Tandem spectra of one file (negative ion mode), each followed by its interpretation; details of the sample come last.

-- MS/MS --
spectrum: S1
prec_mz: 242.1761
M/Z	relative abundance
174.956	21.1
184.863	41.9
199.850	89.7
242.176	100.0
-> Likely inorganic or metal-containing ion. Eluted at 1.3 min. CE 25.

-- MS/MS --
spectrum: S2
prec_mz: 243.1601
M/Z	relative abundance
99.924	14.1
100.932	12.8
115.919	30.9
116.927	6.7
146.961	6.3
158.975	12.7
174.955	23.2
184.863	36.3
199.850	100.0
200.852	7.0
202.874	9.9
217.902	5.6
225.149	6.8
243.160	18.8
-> Likely inorganic or metal-containing ion. The spectrum may be mixed. Eluted at 1.3 min. CE 25.

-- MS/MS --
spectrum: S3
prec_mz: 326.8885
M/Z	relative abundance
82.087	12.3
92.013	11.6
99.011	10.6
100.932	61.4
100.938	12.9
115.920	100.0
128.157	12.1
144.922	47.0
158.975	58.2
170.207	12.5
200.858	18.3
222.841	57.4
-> Likely inorganic or metal-containing ion. Eluted at 1.4 min. CE 25.

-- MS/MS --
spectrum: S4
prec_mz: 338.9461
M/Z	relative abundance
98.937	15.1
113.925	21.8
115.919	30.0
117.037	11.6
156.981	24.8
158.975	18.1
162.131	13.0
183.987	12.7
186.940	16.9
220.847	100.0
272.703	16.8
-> Likely inorganic or metal-containing ion. The spectrum may be mixed. Eluted at 1.4 min. CE 25.

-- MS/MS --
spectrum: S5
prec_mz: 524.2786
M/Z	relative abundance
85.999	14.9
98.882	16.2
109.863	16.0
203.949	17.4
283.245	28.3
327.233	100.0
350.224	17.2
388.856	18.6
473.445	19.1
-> A weak lead: LPE 22:6, C27H44NO7P, [M-H]-. Eluted at 1.3 min. CE 25.

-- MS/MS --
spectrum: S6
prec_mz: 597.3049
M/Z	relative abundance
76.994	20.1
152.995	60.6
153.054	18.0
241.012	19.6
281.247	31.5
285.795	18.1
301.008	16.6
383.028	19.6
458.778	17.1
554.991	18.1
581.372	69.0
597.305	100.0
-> Best ion formula, uncertain: C27H50O12P-. Eluted at 1.4 min. CE 25.

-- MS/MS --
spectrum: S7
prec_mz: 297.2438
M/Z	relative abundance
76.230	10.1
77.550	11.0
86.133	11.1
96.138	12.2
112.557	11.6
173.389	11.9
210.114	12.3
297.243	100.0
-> Best ion formula, uncertain: C18H33O3-. A better scan would help confirm this. Eluted at 1.4 min. CE 25.

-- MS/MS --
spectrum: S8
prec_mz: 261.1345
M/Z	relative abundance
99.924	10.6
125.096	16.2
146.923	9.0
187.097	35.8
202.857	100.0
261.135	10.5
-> Best ion formula, uncertain: C12H21O6-. Some main peaks are unassigned, so the spectrum may be mixed. Eluted at 1.3 min. CE 25.

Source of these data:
Organism: Homo sapiens
Mass spectrometer: Thermo Q Exactive Orbitrap
Run details: a blank or control run
This injection: strain: RCC4; extract: methanol-chloroform lipid extraction; method: negative ion mode; material: renal cancer cells; medium: DMEM with 10% fetal bovine serum; genotype: control shRNA (shNC)
Project: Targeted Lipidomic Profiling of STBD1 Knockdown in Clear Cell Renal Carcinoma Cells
